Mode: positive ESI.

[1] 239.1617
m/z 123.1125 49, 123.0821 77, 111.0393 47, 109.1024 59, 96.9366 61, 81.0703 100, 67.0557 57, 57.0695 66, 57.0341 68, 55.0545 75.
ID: Fragments with one fitting formula: 57.0695 C4H9+, 57.0341 C3H5O+, 55.0545 C4H7+.

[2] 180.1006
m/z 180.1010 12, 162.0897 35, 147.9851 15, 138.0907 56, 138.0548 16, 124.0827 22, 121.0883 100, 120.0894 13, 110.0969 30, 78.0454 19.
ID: Precursor loses H2O to 162.0897, C2H2O to 138.0907. Fragments with one fitting formula: 110.0969 C7H12N+.

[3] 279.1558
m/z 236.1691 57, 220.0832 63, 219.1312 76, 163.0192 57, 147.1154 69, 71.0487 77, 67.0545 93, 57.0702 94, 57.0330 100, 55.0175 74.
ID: Precursor loses C3H9N to 220.0832. Fragments with one fitting formula: 67.0545 C5H7+, 57.0702 C4H9+, 57.0330 C3H5O+, 55.0175 C3H3O+. Candidate ion formulas, none certain: C11H23N2O6+ (score 0.10, explains 44%).

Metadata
Species: Homo sapiens
MS platform: 6545 Q-TOF LC/MS
Study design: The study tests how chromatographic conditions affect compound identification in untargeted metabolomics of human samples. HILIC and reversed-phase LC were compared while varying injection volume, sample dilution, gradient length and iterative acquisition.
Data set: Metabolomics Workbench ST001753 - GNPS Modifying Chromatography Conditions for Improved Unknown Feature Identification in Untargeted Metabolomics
